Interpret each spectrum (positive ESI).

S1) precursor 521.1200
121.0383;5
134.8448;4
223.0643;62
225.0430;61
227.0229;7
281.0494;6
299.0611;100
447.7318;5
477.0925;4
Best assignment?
Likely siloxane background ion. Retention 325 s.

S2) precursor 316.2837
88.0757;100 <C4H10NO+>
106.0863;65 <C4H12NO2+>
116.0704;6 <C5H10NO2+>
253.2165;7 <C16H29O2+ (loss of C2H9NO)>
255.2319;49 <C16H31O2+ (loss of C2H7NO)>
316.2843;33 <C18H38NO3+ precursor>
Identity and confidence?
[M+H]+ of C18H37NO3; probably N,N-bis(2-hydroxyethyl)tetradecanamide, CCCCCCCCCCCCCC(=O)N(CCO)CCO or a near isomer. Class: Fatty Acyls. Retention 340 s.
Possible structures for C18H37NO3 [M+H]+ (probability): 0.72 N,N-bis(2-hydroxyethyl)tetradecanamide, CCCCCCCCCCCCCC(=O)N(CCO)CCO; 0.28 none of these

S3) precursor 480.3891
79.9634;5
85.1013;8 <C6H13+>
89.0597;100
97.1015;7 <C7H13+>
115.9659;5
133.0861;49
239.1479;47 <C10H23O6+>
270.2406;10
271.7806;6
435.3675;33 <C24H51O6+ (loss of CH3NO)>
What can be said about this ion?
Best ion formula, uncertain: C25H54NO7+. Retention 348 s.

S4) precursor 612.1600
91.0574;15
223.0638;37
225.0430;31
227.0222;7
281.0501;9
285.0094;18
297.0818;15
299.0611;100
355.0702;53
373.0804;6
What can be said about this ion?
Likely siloxane background ion. Retention 370 s.

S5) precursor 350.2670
85.1010;32 <C6H13+>
89.0597;74
133.0859;21
151.0966;100
227.2011;20 <C14H27O2+>
304.2297;9
304.2599;83 <C18H35NNaO+ (loss of CH2O2)>
305.2454;34 <C18H34NaO2+ (loss of CH3NO)>
333.2997;11
350.2688;75 <C19H37NNaO3+ precursor>
Identity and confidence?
Best ion formula, uncertain: C19H37NNaO3+. This ion alone may not settle the call. Retention 329 s.

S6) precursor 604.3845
87.0441;31 <C4H7O2+>
121.0646;14 <C8H9O+>
163.0752;10 <C10H11O2+>
177.1273;100 <C12H17O+>
207.1015;61 <C12H15O3+>
219.1383;7 <C14H19O2+>
263.1639;70 <C16H23O3+>
What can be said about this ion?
[M+NH4]+ of C34H50O8, probably Cc1cc(CCC(=O)OCCOCCOCCOC(=O)CCc2cc(C)c(O)c(C(C)(C)C)c2)cc(C(C)(C)C)c1O. Class: Benzene and substituted derivatives. Retention 325 s.
Possible structures for C34H50O8 [M+NH4]+ (probability): 0.85 Cc1cc(CCC(=O)OCCOCCOCCOC(=O)CCc2cc(C)c(O)c(C(C)(C)C)c2)cc(C(C)(C)C)c1O; 0.15 none of these

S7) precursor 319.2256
87.0436;2 <C4H7O2+>
89.0597;11
97.0280;3 <C5H5O2+>
113.0596;10 <C6H9O2+>
114.0633;11
127.1516;2
129.0182;10
245.0533;3
251.2011;2 <C16H27O2+ (loss of C2H5NaO)>
319.2241;100 <C18H32NaO3+ precursor>
What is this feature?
Best ion formula, uncertain: C18H32NaO3+. A better scan would help confirm this. Retention 321 s.

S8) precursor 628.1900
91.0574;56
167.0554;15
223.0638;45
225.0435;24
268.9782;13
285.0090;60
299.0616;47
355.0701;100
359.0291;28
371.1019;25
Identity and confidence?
Likely siloxane background ion. Retention 351 s.

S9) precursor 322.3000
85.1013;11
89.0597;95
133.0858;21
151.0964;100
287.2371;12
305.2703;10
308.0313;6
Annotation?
Low-mass fragments fit 89.0597 C4H9O2+, 85.1013 C6H13+. No confident formula. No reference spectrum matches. Retention 323 s.

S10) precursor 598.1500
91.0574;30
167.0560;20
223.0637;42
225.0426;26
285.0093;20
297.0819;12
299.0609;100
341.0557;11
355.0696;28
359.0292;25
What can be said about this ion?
Likely siloxane background ion. Retention 365 s.

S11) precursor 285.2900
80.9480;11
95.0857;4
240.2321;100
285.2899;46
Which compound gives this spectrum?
Losses from the precursor: C2H7N to 240.2321. Formula candidates: C17H37N2O+ (47% of fragment height). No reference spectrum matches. Retention 315 s.

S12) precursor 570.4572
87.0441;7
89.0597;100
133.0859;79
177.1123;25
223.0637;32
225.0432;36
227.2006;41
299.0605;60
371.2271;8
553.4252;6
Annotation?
Likely siloxane background ion. Retention 336 s.

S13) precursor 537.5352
281.2947;31 <C18H37N2+>
282.2787;100 <C18H36NO+>
299.3051;22 <C18H39N2O+>
537.5354;7 <C34H69N2O2+ precursor>
Best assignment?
[M+H]+ of C34H68N2O2; probably N-[2-(hexadecanoylamino)ethyl]hexadecanamide, CCCCCCCCCCCCCCCC(=O)NCCNC(=O)CCCCCCCCCCCCCCC or a near isomer. Class: Fatty Acyls. Retention 355 s.
Possible structures for C34H68N2O2 [M+H]+ (probability): 0.73 N-[2-(hexadecanoylamino)ethyl]hexadecanamide, CCCCCCCCCCCCCCCC(=O)NCCNC(=O)CCCCCCCCCCCCCCC; 0.04 2-hexyl-N-[2-(2-hexyldecanoylamino)ethyl]decanamide, CCCCCCCCC(CCCCCC)C(=O)NCCNC(=O)C(CCCCCC)CCCCCCCC; 0.23 none of these

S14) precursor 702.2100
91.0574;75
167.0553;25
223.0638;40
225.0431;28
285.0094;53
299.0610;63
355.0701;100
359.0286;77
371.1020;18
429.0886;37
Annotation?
Likely siloxane background ion. Retention 361 s.

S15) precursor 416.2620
83.0856;100 <C6H11+>
89.0596;10 <C4H9O2+>
120.0886;7
139.1750;7
151.0966;6 <C6H15O4+>
155.1064;21 <C9H15O2+>
158.9057;6
227.1273;10 <C12H19O4+>
245.1387;9 <C12H21O5+>
287.8086;6
What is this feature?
Likely formula C21H34O7 ([M+NH4]+, ion C21H38NO7+). A better scan would help confirm this. Retention 319 s.

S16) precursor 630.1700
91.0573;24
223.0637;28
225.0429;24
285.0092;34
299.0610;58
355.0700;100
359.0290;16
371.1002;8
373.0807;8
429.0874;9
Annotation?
Likely siloxane background ion. Retention 336 s.

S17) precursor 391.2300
87.0442;5 <C4H7O2+>
149.0234;100 <C8H5O3+>
167.0341;9
177.0883;53
188.0917;6 <C8H14NO4+>
207.0991;34
283.1517;13 <C13H21N3O4+•>
344.9778;10
391.2324;44 <C15H31N6O6+ precursor>
Which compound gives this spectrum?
[M+H]+ of C15H30N6O6, probably Hexa(methoxymethyl)melamine, COCN(COC)c1nc(N(COC)COC)nc(N(COC)COC)n1. Class: Organonitrogen compounds. Retention 356 s.
Possible structures for C15H30N6O6 [M+H]+ (probability): 0.78 Hexa(methoxymethyl)melamine, COCN(COC)c1nc(N(COC)COC)nc(N(COC)COC)n1; 0.22 none of these

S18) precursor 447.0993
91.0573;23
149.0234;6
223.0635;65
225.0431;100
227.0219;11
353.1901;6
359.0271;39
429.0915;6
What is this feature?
Likely siloxane background ion. Retention 316 s.

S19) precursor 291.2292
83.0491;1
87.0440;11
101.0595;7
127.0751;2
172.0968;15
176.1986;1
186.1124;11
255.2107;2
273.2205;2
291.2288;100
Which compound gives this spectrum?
Losses from the precursor: H2O to 273.2205. Low-mass fragments fit 87.0440 C4H7O2+. No confident formula. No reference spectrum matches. Retention 329 s.

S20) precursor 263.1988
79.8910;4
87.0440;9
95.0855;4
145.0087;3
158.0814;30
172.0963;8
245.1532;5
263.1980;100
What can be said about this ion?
Low-mass fragments fit 95.0855 C7H11+, 87.0440 C4H7O2+. No confident formula. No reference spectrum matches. Retention 315 s.

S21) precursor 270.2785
87.0443;1
116.1075;1 <C6H14NO+>
123.1166;1 <C9H15+>
158.1539;20 <C9H20NO+>
249.0295;1
270.2789;100 <C17H36NO+ precursor>
Which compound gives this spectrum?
Likely formula C17H35NO ([M+H]+, ion C17H36NO+). Retention 341 s.
Possible structures for C17H35NO [M+H]+ (probability): 0.24 7-methyl-N-octyloctanamide, CCCCCCCCNC(=O)CCCCCC(C)C; 0.10 N-octylnonanamide, CCCCCCCCNC(=O)CCCCCCCC; 0.07 Capsi-amide, CC(=O)NCCCCCCCCCCCCC(C)C; 0.59 none of these

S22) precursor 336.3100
85.1013;12 <C6H13+>
89.0598;100
107.0701;5 <C4H11O3+>
133.0857;28
151.0966;57 <C6H15O4+>
319.2831;24 <C18H39O4+ (loss of NH3)>
Best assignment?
[M+NH4]+ of C18H38O4; probably Triethylene Glycol Monododecyl Ether, CCCCCCCCCCCCOCCOCCOCCO or a near isomer. Class: Organooxygen compounds. Retention 363 s.
Possible structures for C18H38O4 [M+NH4]+ (probability): 0.72 Triethylene Glycol Monododecyl Ether, CCCCCCCCCCCCOCCOCCOCCO; 0.06 2-[2-[2-(10-methylundecoxy)ethoxy]ethoxy]ethanol, CC(C)CCCCCCCCCOCCOCCOCCO; 0.05 2-[2-[2-(3-methylundecoxy)ethoxy]ethoxy]ethanol, CCCCCCCCC(C)CCOCCOCCOCCO; 0.04 2-[2-[2-(9-methylundecoxy)ethoxy]ethoxy]ethanol, CCC(C)CCCCCCCCOCCOCCOCCO; 0.03 2-[2-[2-(5-methylundecoxy)ethoxy]ethoxy]ethanol, CCCCCCC(C)CCCCOCCOCCOCCO; 0.10 none of these

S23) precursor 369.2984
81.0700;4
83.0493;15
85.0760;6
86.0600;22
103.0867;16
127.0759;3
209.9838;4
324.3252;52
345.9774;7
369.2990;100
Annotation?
The ion is C20H42NaO4+. This ion alone may not settle the call. Retention 344 s.

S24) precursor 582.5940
89.0596;9
133.0859;5
281.2946;32 <C18H37N2+>
282.2787;100 <C18H36NO+>
299.3052;22 <C18H39N2O+>
537.5369;23 <C34H69N2O2+ (loss of C2H7N)>
What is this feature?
[M+NH4]+ of C36H72N2O2; a weak lead is N-[2-(hexadecanoylamino)ethyl]octadecanamide, CCCCCCCCCCCCCCCCCC(=O)NCCNC(=O)CCCCCCCCCCCCCCC or something close to it. Retention 351 s.
Possible structures for C36H72N2O2 [M+NH4]+ (probability): 0.64 N-[2-(hexadecanoylamino)ethyl]octadecanamide, CCCCCCCCCCCCCCCCCC(=O)NCCNC(=O)CCCCCCCCCCCCCCC; 0.36 none of these

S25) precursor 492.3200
89.0597;4
251.0458;41 <C12H12O4P+>
270.2419;19
307.1083;56 <C16H20O4P+>
340.0449;4
363.1724;100 <C20H28O4P+>
419.2348;44 <C24H36O4P+ (loss of C4H11N)>
475.2964;19 <C28H44O4P+ (loss of NH3)>
Identity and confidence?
Tentatively bis(2,4-ditert-butylphenyl) hydrogen phosphate, CC(C)(C)c1ccc(OP(=O)(O)Oc2ccc(C(C)(C)C)cc2C(C)(C)C)c(C(C)(C)C)c1 (C28H43O4P, [M+NH4]+). Class: Organic phosphoric acids and derivatives. Retention 363 s.
Possible structures for C28H43O4P [M+NH4]+ (probability): 0.63 bis(2,4-ditert-butylphenyl) hydrogen phosphate, CC(C)(C)c1ccc(OP(=O)(O)Oc2ccc(C(C)(C)C)cc2C(C)(C)C)c(C(C)(C)C)c1; 0.04 bis(2,6-ditert-butylphenyl) hydrogen phosphate, CC(C)(C)c1cccc(C(C)(C)C)c1OP(=O)(O)Oc1c(C(C)(C)C)cccc1C(C)(C)C; 0.03 bis(3,5-ditert-butylphenyl) hydrogen phosphate, CC(C)(C)c1cc(OP(=O)(O)Oc2cc(C(C)(C)C)cc(C(C)(C)C)c2)cc(C(C)(C)C)c1; 0.30 none of these

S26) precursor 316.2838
80.9481;7
88.0758;100 <C4H10NO+>
106.0863;70 <C4H12NO2+>
255.2319;51 <C16H31O2+ (loss of C2H7NO)>
316.2851;41 <C18H38NO3+ precursor>
Which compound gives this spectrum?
[M+H]+ of C18H37NO3; probably N,N-bis(2-hydroxyethyl)tetradecanamide, CCCCCCCCCCCCCC(=O)N(CCO)CCO or a near isomer. Class: Fatty Acyls. Retention 374 s.
Possible structures for C18H37NO3 [M+H]+ (probability): 0.72 N,N-bis(2-hydroxyethyl)tetradecanamide, CCCCCCCCCCCCCC(=O)N(CCO)CCO; 0.28 none of these

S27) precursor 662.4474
85.1013;51 <C6H13+>
87.0442;16 <C4H7O2+>
89.0598;100 <C4H9O2+>
121.0647;42 <C8H9O+>
133.0857;68 <C6H13O3+>
165.0910;28 <C10H13O2+>
205.1071;15 <C9H17O5+>
247.2051;70 <C17H27O+>
291.2309;71 <C19H31O2+>
662.4467;44 <C34H64NO11+ precursor>
Annotation?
Tentatively CCCCCCCCCc1ccc(OCCOCCOCCOCCOCCOCCOCCOCCOCCC(=O)O)cc1 (C34H60O11, [M+NH4]+). Retention 330 s.
Possible structures for C34H60O11 [M+NH4]+ (probability): 0.55 CCCCCCCCCc1ccc(OCCOCCOCCOCCOCCOCCOCCOCCOCCC(=O)O)cc1; 0.05 CCCCCCCCCc1ccc(OCCOCCOCCOCCOCCOCCOCCOCCOCC(=O)OC)cc1; 0.03 CCCCCCCCc1ccc(OCCOCCOCCOCCOCCOCCOCCOCCOCCOCC=O)cc1; 0.37 none of these

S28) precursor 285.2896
80.9481;4
148.9824;14
240.2323;100 <C15H30NO+ (loss of C2H7N)>
285.2896;56 <C17H37N2O+ precursor>
Annotation?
[M+H]+ of C17H36N2O; a weak lead is N-[3-(Dimethylamino)propyl]dodecanamide, CCCCCCCCCCCC(=O)NCCCN(C)C or something close to it. Retention 371 s.
Possible structures for C17H36N2O [M+H]+ (probability): 0.57 N-[3-(Dimethylamino)propyl]dodecanamide, CCCCCCCCCCCC(=O)NCCCN(C)C; 0.07 N-[2-(dimethylamino)ethyl]tridecanamide, CCCCCCCCCCCCC(=O)NCCN(C)C; 0.04 N-[3-(ethylamino)propyl]dodecanamide, CCCCCCCCCCCC(=O)NCCCNCC; 0.32 none of these

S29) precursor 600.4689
89.0598;100 <C4H9O2+>
101.8530;4
133.0861;47 <C6H13O3+>
177.1126;18 <C8H17O4+>
326.2575;4
377.2239;4
What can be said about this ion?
[M+NH4]+ of C30H62O10; probably Polidocanol, CCCCCCCCCCCCOCCOCCOCCOCCOCCOCCOCCOCCOCCO or a near isomer. Class: Organooxygen compounds. Retention 328 s.
Possible structures for C30H62O10 [M+NH4]+ (probability): 0.87 Polidocanol, CCCCCCCCCCCCOCCOCCOCCOCCOCCOCCOCCOCCOCCO; 0.13 none of these

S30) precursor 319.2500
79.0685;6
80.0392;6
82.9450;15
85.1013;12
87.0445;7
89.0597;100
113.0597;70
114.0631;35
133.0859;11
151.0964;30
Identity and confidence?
Low-mass fragments fit 89.0597 C4H9O2+, 87.0445 C4H7O2+, 85.1013 C6H13+. No confident formula. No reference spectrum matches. Retention 339 s.

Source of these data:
Acquired on: Q-Exactive
Run type: blank
Project: Corn Time Laps II
